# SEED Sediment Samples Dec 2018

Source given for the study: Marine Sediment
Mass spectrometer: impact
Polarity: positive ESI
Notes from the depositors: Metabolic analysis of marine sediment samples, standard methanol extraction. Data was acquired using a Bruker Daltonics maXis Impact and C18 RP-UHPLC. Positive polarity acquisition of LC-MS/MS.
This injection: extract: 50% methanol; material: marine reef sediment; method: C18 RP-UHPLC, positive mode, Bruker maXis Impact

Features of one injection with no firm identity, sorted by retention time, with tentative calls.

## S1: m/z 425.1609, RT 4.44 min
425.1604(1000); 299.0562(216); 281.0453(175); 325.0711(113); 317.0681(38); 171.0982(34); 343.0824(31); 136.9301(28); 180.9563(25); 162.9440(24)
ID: Reads as metal adduct ion. Confidence 0.51.

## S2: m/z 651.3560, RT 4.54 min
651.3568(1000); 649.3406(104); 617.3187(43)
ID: Composition C29H56NaO14+; not identified further. Another ion of the same compound would help confirm this.

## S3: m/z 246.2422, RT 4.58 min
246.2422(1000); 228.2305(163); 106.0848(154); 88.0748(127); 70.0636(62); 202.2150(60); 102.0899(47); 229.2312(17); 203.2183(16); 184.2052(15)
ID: Composition C14H32NO2+; not identified further. A better scan would help confirm this.

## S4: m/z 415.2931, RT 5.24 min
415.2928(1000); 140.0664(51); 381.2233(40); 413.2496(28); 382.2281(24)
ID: Composition C23H40N2NaO3+; not identified further. Another ion of the same compound would help confirm this.

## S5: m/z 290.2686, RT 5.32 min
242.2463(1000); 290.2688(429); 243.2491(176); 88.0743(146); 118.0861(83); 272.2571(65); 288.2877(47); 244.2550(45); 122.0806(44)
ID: Best ion formula, uncertain: C16H36NO3+. A better scan would help confirm this.

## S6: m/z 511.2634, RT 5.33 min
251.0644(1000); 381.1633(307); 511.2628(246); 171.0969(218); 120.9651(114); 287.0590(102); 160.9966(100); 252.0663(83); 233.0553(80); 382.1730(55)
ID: Best ion formula, uncertain: C21H45NaO10P+. Confidence 0.52.
Structure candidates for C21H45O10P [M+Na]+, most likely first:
- tris[3-(3-methoxypropoxy)propyl] phosphate, COCCCOCCCOP(=O)(OCCCOCCCOC)OCCCOCCCOC: 0.08
- tris[2-(2-propoxyethoxy)ethyl] phosphate, CCCOCCOCCOP(=O)(OCCOCCOCCC)OCCOCCOCCC: 0.06
- COCC(C)OCC(C)OP(=O)(OC(C)COC(C)COC)OC(C)COC(C)COC (in silico): 0.03
- other: 0.83
Peaks:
- 511.2628 C21H45NaO10P+ precursor
- 381.1633 C14H31NaO8P+ (loss of C7H14O2)
- 251.0644 C7H17NaO6P+
- 233.0553 C7H15NaO5P+
- 160.9966 C3H7NaO4P+

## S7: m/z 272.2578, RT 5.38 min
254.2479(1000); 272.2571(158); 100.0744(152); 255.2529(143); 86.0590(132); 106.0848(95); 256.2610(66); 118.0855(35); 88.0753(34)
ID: Composition C16H34NO2+; not identified further. A better scan would help confirm this. Confidence 0.90.
Peaks:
- 272.2571 C16H34NO2+ precursor
- 254.2479 C16H32NO+ (loss of H2O)
- 86.0590 C4H8NO+ (loss of C12H26O)

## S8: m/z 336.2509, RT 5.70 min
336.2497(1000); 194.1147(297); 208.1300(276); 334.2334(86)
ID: Ion C18H35NNaO3+, likely [M+Na]+ of C18H35NO3; structure open. Confidence 0.71.
Structure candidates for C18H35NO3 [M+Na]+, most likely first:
- N-palmitoylglycine, CCCCCCCCCCCCCCCC(=O)NCC(=O)O: 0.30
- other: 0.70
Peaks:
- 336.2497 C18H35NNaO3+ precursor
- 208.1300 C10H19NNaO2+ (loss of C8H16O)
- 194.1147 C9H17NNaO2+ (loss of C9H18O)

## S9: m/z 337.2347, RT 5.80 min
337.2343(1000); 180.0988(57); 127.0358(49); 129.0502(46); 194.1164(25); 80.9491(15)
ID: Best ion formula, uncertain: C18H34NaO4+.

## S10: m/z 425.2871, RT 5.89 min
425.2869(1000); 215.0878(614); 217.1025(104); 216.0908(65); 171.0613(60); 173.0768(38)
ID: Ion C22H42NaO6+, likely [M+Na]+ of C22H42O6; structure open. Confidence 0.76.
Peaks:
- 425.2869 C22H42NaO6+ precursor
- 215.0878 C8H16NaO5+

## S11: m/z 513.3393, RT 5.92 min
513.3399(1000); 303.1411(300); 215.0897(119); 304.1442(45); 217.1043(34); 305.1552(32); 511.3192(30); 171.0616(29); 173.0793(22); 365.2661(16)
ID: Ion C26H50NaO8+, likely [M+Na]+ of C26H50O8; structure open. Confidence 0.77.
Peaks:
- 513.3399 C26H50NaO8+ precursor
- 365.2661 C20H38NaO4+ (loss of C6H12O4)
- 303.1411 C12H24NaO7+
- 217.1043 C8H18NaO5+
- 171.0616 C6H12NaO4+

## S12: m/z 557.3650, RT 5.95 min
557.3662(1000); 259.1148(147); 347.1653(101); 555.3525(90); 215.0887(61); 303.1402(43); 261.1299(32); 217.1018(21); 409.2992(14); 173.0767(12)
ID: Best ion formula, uncertain: C28H54NaO9+. Confidence 0.68.
Peaks:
- 557.3662 C28H54NaO9+ precursor
- 303.1402 C12H24NaO7+
- 261.1299 C10H22NaO6+
- 259.1148 C10H20NaO6+
- 217.1018 C17H13+
- 215.0887 C8H16NaO5+

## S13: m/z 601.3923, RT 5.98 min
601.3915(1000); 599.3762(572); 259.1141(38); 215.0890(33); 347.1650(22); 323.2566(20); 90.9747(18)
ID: Not annotated.

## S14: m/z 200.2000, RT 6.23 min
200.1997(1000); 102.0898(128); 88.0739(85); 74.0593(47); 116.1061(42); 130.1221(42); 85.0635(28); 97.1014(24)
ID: Composition C12H26NO+; not identified further. A better scan would help confirm this.

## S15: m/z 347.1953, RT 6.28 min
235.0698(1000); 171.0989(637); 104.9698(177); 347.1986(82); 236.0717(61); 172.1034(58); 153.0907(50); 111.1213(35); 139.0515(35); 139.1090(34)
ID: Best ion formula, uncertain: C15H33NaO5P+. Confidence 0.82.
Peaks:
- 347.1986 C15H33NaO5P+ precursor
- 235.0698 C7H17NaO5P+ (loss of C8H16)
- 153.0907 C9H13O2+ (loss of C6H20NaO3P)

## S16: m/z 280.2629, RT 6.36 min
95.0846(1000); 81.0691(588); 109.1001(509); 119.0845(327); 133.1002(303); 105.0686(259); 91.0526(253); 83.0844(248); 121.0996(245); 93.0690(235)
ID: No annotation.

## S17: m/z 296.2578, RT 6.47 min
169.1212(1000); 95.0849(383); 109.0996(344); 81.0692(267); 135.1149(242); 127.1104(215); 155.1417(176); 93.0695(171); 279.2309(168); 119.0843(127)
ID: Best ion formula, uncertain: C18H34NO2+. A better scan would help confirm this. Confidence 0.83.
Peaks:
- 279.2309 C18H31O2+ (loss of NH3)
- 169.1212 C10H17O2+ (loss of C8H17N)
- 95.0849 C7H11+
- 93.0695 C7H9+
- 81.0692 C6H9+

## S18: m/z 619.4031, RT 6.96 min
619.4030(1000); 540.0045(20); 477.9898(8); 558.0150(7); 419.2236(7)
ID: Best ion formula, uncertain: C30H60NaO11+. A better scan would help confirm this.

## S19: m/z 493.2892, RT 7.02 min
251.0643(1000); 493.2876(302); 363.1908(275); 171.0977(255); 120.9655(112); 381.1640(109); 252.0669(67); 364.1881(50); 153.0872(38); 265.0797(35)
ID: Ion C22H47NaO8P+, likely [M+Na]+ of C22H47O8P; structure open. Confidence 0.82.
Peaks:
- 493.2876 C22H47NaO8P+ precursor
- 381.1640 C14H31NaO8P+ (loss of C8H16)
- 363.1908 C15H33NaO6P+ (loss of C7H14O2)
- 251.0643 C7H17NaO6P+

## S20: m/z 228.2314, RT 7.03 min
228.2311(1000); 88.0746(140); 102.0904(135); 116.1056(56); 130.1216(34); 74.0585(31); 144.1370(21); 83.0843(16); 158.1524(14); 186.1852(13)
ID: [M+H]+ of C14H29NO; probably Tetradecanamide, CCCCCCCCCCCCCC(N)=O or a near isomer. A better scan would help confirm this. Confidence 0.80.
Structure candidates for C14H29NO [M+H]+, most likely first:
- Tetradecanamide, CCCCCCCCCCCCCC(N)=O: 0.80
- other: 0.20
Peaks:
- 228.2311 C14H30NO+ precursor
- 186.1852 C11H24NO+ (loss of C3H6)
- 130.1216 C7H16NO+ (loss of C7H14)
- 102.0904 C5H12NO+ (loss of C9H18)
- 88.0746 C4H10NO+ (loss of C10H20)

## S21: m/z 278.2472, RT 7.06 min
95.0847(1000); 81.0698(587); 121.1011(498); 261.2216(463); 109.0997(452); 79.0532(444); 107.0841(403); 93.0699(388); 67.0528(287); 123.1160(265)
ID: Likely the lipid FA 18:3 amide (C18H31NO, [M+H]+). Confidence 0.74.
Peaks:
- 261.2216 C18H29O+ (loss of NH3)
- 123.1160 C9H15+ (loss of C9H17NO)
- 121.1011 C9H13+ (loss of C9H19NO)
- 95.0847 C7H11+ (loss of C11H21NO)
- 93.0699 C7H9+ (loss of C11H23NO)
- 81.0698 C6H9+ (loss of C12H23NO)
- 79.0532 C6H7+ (loss of C12H25NO)

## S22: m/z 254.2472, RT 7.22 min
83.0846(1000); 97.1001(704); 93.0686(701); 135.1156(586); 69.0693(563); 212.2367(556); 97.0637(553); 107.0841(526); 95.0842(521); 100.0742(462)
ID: Composition C16H32NO+; not identified further. A better scan would help confirm this.

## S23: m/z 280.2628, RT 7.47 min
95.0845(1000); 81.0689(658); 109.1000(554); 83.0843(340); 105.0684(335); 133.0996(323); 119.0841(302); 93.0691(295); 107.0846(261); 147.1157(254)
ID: Best ion formula, uncertain: C18H34NO+. A better scan would help confirm this. Confidence 0.90.
Peaks:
- 147.1157 C11H15+ (loss of C7H19NO)
- 107.0846 C8H11+ (loss of C10H23NO)
- 95.0845 C7H11+ (loss of C11H23NO)
- 93.0691 C7H9+ (loss of C11H25NO)
- 81.0689 C6H9+ (loss of C12H25NO)

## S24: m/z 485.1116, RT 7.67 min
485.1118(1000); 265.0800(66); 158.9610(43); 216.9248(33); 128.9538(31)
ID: Composition C23H21F3N2NaO3S+; not identified further. Another ion of the same compound would help confirm this.

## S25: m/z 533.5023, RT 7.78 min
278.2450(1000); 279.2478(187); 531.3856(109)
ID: Best ion formula, uncertain: C32H66N2NaO2+. Confidence 0.67.
Peaks:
- 278.2450 C16H33NNaO+

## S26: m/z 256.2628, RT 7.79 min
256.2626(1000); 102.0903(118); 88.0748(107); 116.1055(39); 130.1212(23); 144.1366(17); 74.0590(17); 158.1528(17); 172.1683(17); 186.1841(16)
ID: [M+H]+ of C16H33NO; a weak lead is amylamine-C11:0, CCCCCCCCCCC(=O)NCCCCC or something close to it. Likely class: Fatty Acyls. A better scan would help confirm this. Confidence 0.69.
Peaks:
- 256.2626 C16H34NO+ precursor
- 186.1841 C11H24NO+ (loss of C5H10)
- 158.1528 C9H20NO+ (loss of C7H14)
- 102.0903 C5H12NO+ (loss of C11H22)
- 88.0748 C4H10NO+ (loss of C12H24)
- 74.0590 C3H8NO+ (loss of C13H26)

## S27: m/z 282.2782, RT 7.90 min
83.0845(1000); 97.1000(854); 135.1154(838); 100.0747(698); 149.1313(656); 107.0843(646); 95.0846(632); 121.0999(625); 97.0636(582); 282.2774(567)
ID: Best ion formula, uncertain: C18H36NO+. A better scan would help confirm this.

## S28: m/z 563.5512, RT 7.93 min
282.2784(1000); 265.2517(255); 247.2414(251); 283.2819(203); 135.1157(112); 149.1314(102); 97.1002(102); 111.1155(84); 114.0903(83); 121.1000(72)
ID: Composition C36H71N2O2+; not identified further. A better scan would help confirm this. Confidence 0.98.
Peaks:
- 282.2784 C18H36NO+
- 265.2517 C18H33O+
- 247.2414 C18H31+
- 149.1314 C11H17+
- 135.1157 C10H15+
- 121.1000 C9H13+
- 114.0903 C6H12NO+
- 97.1002 C7H13+

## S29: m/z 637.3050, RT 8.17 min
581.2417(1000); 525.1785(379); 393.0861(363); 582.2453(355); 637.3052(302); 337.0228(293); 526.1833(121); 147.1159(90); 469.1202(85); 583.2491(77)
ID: Best ion formula, uncertain: C33H51O8P2+. Confidence 0.58.
Structure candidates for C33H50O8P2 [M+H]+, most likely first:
- CC(C)(C)c1ccc(OP2(=O)OCC3(CO2)COP(=O)(Oc2ccc(C(C)(C)C)cc2C(C)(C)C)OC3)c(C(C)(C)C)c1: 0.47
- other: 0.53
Peaks:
- 637.3052 C33H51O8P2+ precursor
- 581.2417 C29H43O8P2+ (loss of C4H8)
- 525.1785 C25H35O8P2+ (loss of C8H16)
- 393.0861 C15H23O8P2+
- 337.0228 C11H15O8P2+
- 147.1159 C11H15+

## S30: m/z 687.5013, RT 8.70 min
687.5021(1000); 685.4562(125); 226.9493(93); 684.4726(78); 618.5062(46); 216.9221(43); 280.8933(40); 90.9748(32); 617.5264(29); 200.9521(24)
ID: Reads as inorganic or metal-containing ion. Confidence 0.65.

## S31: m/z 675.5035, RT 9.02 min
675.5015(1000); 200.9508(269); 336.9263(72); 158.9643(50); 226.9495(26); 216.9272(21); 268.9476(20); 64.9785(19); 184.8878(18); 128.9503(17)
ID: Reads as inorganic or metal-containing ion. Confidence 0.80.

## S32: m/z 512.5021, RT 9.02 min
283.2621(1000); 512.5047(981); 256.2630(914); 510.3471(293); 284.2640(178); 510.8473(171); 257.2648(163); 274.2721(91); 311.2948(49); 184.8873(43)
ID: Composition C32H66NO3+; not identified further. A better scan would help confirm this. Confidence 0.91.
Peaks:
- 512.5047 C32H66NO3+ precursor
- 311.2948 C20H39O2+
- 283.2621 C18H35O2+
- 256.2630 C16H34NO+

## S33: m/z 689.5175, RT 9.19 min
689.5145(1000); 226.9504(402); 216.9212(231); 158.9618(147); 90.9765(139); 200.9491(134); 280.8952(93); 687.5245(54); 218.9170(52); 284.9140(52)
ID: Reads as inorganic or metal-containing ion. Confidence 0.80.

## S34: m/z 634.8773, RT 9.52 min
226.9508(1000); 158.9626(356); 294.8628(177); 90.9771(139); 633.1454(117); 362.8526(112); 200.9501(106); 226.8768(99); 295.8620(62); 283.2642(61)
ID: Reads as inorganic or metal-containing ion. Confidence 0.80.
